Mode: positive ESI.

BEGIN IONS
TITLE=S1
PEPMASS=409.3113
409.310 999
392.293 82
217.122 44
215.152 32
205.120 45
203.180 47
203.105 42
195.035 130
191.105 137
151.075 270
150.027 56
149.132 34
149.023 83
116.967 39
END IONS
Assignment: Best ion formula, uncertain: C28H41O2+. Retention time: 3.7 min.
Structure candidates for C28H40O2 [M+H]+, most likely first: CC(C)=CCCC(C)=CCC(C=C(C)C)CC(C)=CCC1=CC(=O)C(C)=C(C)C1=O, p=12%; CC(C)=CCCC(C)=CCC(C=C(C)CCC=C(C)C)C1=CC(=O)C(C)=C(C)C1=O, p=9%; CC(C)=CCCC(C)=CCCC(C)=CCCC(C)=CCC1=CC(=O)C(C)=C(C)C1=O, p=7%; CC(C)=CCCC(C)=CCCC(C)=CCCC1(C)CC(=O)c2ccc(C)c(C)c2O1, p=4%; not listed, p=68%
Annotated peaks: m/z 409.310 precursor; m/z 217.122 C14H17O2+; m/z 203.180 C15H23+; m/z 191.105 C12H15O2+; m/z 151.075 C9H11O2+; m/z 149.132 C11H17+

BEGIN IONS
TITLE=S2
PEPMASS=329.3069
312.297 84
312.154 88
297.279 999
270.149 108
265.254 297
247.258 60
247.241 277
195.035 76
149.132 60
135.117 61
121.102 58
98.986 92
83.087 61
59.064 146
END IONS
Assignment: Mass differences fit CH4O to 297.279. Formula candidates: C20H41O3+, score 0.53. The first would be C20H40O3 as [M+H]+. If C20H41O3+: peaks explained: 297.279 C19H37O2+, 265.254 C18H33O+, 247.241 C18H31+, 149.132 C11H17+, 135.117 C10H15+, 121.102 C9H13+. Retention time: 3.9 min.

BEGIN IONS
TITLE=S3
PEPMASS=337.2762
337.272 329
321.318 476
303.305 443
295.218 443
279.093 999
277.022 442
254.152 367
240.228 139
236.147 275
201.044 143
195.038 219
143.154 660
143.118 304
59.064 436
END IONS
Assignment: Unassigned. Retention time: 4.4 min.

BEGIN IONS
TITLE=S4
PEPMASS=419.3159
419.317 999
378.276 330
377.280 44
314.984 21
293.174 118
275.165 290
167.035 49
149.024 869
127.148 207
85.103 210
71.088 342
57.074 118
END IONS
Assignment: Likely Diisononyl phthalate, CC(C)CCCCCCOC(=O)c1ccccc1C(=O)OCCCCCCC(C)C or a close isomer (C26H42O4, [M+H]+). Retention time: 4.2 min.
Structure candidates for C26H42O4 [M+H]+, most likely first: Diisononyl phthalate, CC(C)CCCCCCOC(=O)c1ccccc1C(=O)OCCCCCCC(C)C, p=42%; Bis(3,5,5-trimethylhexyl) phthalate, CC(CCOC(=O)c1ccccc1C(=O)OCCC(C)CC(C)(C)C)CC(C)(C)C, p=8%; not listed, p=50%
Annotated peaks: m/z 419.317 precursor; m/z 378.276 C23H38O4+•; m/z 293.174 C17H25O4+; m/z 275.165 C17H23O3+; m/z 167.035 C8H7O4+; m/z 149.024 C8H5O3+; m/z 127.148 C9H19+

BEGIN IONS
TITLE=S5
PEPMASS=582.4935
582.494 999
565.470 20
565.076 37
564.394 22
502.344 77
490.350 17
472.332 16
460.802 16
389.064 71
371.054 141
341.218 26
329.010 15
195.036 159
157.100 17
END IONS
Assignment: Mass differences fit NH3 to 565.470. Retention time: 3.8 min.

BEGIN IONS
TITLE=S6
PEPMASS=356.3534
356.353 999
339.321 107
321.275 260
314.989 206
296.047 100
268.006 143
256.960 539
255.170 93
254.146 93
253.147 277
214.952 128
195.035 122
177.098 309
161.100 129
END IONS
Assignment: Best ion formula, uncertain: C22H46NO2+. Retention time: 4.3 min.

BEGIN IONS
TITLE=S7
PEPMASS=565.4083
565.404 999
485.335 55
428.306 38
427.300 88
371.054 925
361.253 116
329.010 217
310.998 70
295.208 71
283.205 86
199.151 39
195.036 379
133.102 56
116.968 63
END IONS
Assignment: Best ion formula, uncertain: C40H53O2+. Much of the strong signal is not assigned to this ion. Retention time: 4.0 min.

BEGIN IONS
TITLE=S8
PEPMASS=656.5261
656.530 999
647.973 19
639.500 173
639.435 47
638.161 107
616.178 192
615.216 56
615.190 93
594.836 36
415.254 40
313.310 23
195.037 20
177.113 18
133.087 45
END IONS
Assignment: Mass differences fit NH3 to 639.500. Fragments with one fitting formula: 133.087 C6H13O3+. Often a marker: 133.087 (polyethylene glycol unit); isomers are possible. Retention time: 3.3 min.

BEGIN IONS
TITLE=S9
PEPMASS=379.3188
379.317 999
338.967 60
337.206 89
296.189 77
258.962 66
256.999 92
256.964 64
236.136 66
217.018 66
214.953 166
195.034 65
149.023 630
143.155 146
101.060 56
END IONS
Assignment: Composition C22H44NaO3+; not identified further. Another ion of the same compound would help confirm this. Retention time: 3.6 min.

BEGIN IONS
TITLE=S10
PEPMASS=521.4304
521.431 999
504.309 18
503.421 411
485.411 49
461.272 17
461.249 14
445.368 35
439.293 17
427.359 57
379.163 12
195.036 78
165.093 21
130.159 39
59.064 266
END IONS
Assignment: Mass differences fit H2O to 503.421, 2 H2O to 485.411. Fragments with one fitting formula: 130.159 C8H20N+. Retention time: 3.6 min.

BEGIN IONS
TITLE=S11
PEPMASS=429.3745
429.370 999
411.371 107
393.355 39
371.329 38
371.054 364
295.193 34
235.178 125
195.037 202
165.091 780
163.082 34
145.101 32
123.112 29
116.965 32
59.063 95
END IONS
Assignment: Best ion formula, uncertain: C29H49O2+. Possibly formed in the source. Retention time: 4.3 min.

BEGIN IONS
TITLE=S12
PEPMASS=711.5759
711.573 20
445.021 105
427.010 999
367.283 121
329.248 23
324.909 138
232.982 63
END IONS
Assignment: Best ion formula, uncertain: C40H80NaO8+. Retention time: 3.2 min.

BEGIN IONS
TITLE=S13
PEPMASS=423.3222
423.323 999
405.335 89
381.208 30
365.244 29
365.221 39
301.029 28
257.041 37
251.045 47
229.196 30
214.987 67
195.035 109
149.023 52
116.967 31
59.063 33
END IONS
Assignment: Best ion formula, uncertain: C27H44NaO2+. Another ion of the same compound would help confirm this. Retention time: 3.7 min.

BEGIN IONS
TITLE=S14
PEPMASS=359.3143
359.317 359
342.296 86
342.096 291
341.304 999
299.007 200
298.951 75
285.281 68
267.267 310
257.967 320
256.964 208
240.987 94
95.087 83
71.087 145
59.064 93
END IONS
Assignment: Likely the lipid MG 18:0 (C21H42O4, [M+H]+). Retention time: 3.6 min.
Annotated peaks: m/z 359.317 precursor; m/z 341.304 C21H41O3+; m/z 267.267 C18H35O+

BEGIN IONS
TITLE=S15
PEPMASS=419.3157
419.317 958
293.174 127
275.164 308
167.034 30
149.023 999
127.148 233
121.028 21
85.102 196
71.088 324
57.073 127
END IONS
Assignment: Likely Diisononyl phthalate, CC(C)CCCCCCOC(=O)c1ccccc1C(=O)OCCCCCCC(C)C or a close isomer (C26H42O4, [M+H]+). Retention time: 4.7 min.
Structure candidates for C26H42O4 [M+H]+, most likely first: Diisononyl phthalate, CC(C)CCCCCCOC(=O)c1ccccc1C(=O)OCCCCCCC(C)C, p=42%; Bis(3,5,5-trimethylhexyl) phthalate, CC(CCOC(=O)c1ccccc1C(=O)OCCC(C)CC(C)(C)C)CC(C)(C)C, p=8%; not listed, p=50%
Annotated peaks: m/z 419.317 precursor; m/z 293.174 C17H25O4+; m/z 275.164 C17H23O3+; m/z 149.023 C8H5O3+; m/z 127.148 C9H19+

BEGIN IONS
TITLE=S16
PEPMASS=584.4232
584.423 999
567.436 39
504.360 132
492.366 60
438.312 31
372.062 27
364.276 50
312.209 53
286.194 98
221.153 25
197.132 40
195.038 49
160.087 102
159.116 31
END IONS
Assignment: No confident match or formula. Retention time: 4.3 min.

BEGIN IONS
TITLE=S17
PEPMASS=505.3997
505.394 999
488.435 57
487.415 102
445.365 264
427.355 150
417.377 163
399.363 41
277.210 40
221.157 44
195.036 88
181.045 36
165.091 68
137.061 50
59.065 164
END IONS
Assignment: Mass differences fit C6H6 to 427.355. Retention time: 4.6 min.

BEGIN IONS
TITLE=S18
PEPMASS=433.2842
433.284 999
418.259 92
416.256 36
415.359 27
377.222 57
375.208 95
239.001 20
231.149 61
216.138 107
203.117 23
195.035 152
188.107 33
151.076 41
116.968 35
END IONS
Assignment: Best ion formula, uncertain: C28H37N2O2+. Retention time: 3.3 min.
Structure candidates for C28H36N2O2 [M+H]+, most likely first: CCOc1ccc2c(c1)C(C)=CC(C)(C)N2c1cc(OCC)cc2c1NC(C)(C)C=C2C, p=39%; not listed, p=61%
Annotated peaks: m/z 433.284 precursor; m/z 418.259 C27H34N2O2+•; m/z 416.256 C28H34NO2+; m/z 377.222 C24H29N2O2+; m/z 375.208 C24H27N2O2+; m/z 231.149 C14H19N2O+; m/z 216.138 C14H18NO+; m/z 203.117 C12H15N2O+; m/z 188.107 C12H14NO+; m/z 151.076 C9H11O2+

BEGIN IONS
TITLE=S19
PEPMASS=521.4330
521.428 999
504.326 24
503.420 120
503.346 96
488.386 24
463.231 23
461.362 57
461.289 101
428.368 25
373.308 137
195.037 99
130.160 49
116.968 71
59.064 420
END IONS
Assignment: Best ion formula, uncertain: C31H57N2O4+. Another ion of the same compound would help confirm this. Retention time: 4.8 min.

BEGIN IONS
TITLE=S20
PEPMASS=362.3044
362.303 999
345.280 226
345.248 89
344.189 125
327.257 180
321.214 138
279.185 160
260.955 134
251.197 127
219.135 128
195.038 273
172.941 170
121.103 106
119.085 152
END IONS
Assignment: Fragments with one fitting formula: 119.085 C9H11+. Retention time: 4.1 min.

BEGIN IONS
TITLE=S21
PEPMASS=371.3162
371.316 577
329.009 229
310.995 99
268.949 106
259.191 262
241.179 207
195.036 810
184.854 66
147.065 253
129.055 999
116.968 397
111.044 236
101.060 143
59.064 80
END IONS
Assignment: Likely Di(2-ethylhexyl) adipate, CCCCC(CC)COC(=O)CCCCC(=O)OCC(CC)CCCC (C22H42O4, [M+H]+). Likely class: Fatty Acyls. Retention time: 4.1 min.
Structure candidates for C22H42O4 [M+H]+, most likely first: Di(2-ethylhexyl) adipate, CCCCC(CC)COC(=O)CCCCC(=O)OCC(CC)CCCC, p=74%; Dioctyl adipate, CCCCCCCCOC(=O)CCCCC(=O)OCCCCCCCC, p=5%; not listed, p=21%
Annotated peaks: m/z 371.316 precursor; m/z 259.191 C14H27O4+ from *OC(=O)CCCCC(=O)OCC(CC)CCCC; m/z 241.179 C14H25O3+ from *C(=O)CCCCC(=O)OCC(CC)CCCC; m/z 147.065 C6H11O4+; m/z 129.055 C6H9O3+; m/z 111.044 C6H7O2+; m/z 101.060 C5H9O2+

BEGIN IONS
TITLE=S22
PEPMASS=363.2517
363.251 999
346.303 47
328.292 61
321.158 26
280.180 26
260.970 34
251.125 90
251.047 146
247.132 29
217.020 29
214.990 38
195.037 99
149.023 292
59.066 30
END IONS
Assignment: Composition C20H36NaO4+; not identified further. This scan alone may not settle the call. Retention time: 3.3 min.

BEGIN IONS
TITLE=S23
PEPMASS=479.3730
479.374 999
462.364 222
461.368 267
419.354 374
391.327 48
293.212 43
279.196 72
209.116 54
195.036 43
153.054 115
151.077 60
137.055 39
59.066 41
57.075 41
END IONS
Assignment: Composition C29H51O5+; not identified further. Another ion of the same compound would help confirm this. Retention time: 4.1 min.

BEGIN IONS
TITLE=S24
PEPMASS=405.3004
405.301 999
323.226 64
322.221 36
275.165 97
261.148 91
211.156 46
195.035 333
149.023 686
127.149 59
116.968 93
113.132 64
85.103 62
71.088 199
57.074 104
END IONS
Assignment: Ion C25H41O4+, likely [M+H]+ of C25H40O4; structure open. This scan alone may not settle the call. Retention time: 4.2 min.
Structure candidates for C25H40O4 [M+H]+, most likely first: 2-O-(6-methylheptyl) 1-O-nonyl benzene-1,2-dicarboxylate, CCCCCCCCCOC(=O)c1ccccc1C(=O)OCCCCCC(C)C, p=8%; 2-(14-methylhexadecoxycarbonyl)benzoic acid, CCC(C)CCCCCCCCCCCCCOC(=O)c1ccccc1C(=O)O, p=5%; 2-O-nonan-2-yl 1-O-octyl benzene-1,2-dicarboxylate, CCCCCCCCOC(=O)c1ccccc1C(=O)OC(C)CCCCCCC, p=4%; 2-O-nonyl 1-O-octyl benzene-1,2-dicarboxylate, CCCCCCCCCOC(=O)c1ccccc1C(=O)OCCCCCCCC, p=3%; not listed, p=80%
Annotated peaks: m/z 405.301 precursor; m/z 275.165 C17H23O3+; m/z 261.148 C16H21O3+; m/z 149.023 C8H5O3+; m/z 127.149 C9H19+; m/z 113.132 C8H17+

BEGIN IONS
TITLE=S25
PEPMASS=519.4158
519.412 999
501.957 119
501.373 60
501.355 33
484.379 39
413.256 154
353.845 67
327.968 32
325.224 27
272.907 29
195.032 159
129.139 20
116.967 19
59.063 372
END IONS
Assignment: Mass differences fit H2O + NH3 to 484.379. Fragments with one fitting formula: 129.139 C7H17N2+. Retention time: 4.1 min.

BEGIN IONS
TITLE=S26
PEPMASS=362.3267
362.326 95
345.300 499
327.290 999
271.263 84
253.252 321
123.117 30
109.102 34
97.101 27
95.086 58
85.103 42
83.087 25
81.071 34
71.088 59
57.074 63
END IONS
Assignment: Likely the lipid MG 17:0 (C20H40O4, [M+NH4]+). Retention time: 3.1 min.
Annotated peaks: m/z 362.326 precursor; m/z 345.300 C20H41O4+; m/z 327.290 C20H39O3+; m/z 271.263 C17H35O2+; m/z 253.252 C17H33O+; m/z 95.086 C7H11+

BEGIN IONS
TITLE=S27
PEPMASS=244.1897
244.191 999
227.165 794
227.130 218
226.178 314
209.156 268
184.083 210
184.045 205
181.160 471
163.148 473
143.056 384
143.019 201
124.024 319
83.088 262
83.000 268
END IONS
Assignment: Unknown. Retention time: 3.3 min.

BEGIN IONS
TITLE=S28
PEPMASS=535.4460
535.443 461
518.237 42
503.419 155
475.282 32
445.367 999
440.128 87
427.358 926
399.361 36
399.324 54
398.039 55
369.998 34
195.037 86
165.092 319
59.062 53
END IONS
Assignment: Mass differences fit CH4O to 503.419. Fragments with one fitting formula: 165.092 C10H13O2+. Formula candidates: C32H59N2O4+, score 0.49. Retention time: 3.8 min.

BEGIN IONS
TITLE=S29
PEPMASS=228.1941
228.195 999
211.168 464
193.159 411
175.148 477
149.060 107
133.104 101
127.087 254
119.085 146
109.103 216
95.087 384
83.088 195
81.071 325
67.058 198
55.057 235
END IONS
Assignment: Best ion formula, uncertain: C13H26NO2+. This scan alone may not settle the call. Retention time: 3.0 min.

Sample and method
Sample origin: Homo sapiens
This injection: material: white subcutaneous adipose tissue; method: QTOF positive mode
Data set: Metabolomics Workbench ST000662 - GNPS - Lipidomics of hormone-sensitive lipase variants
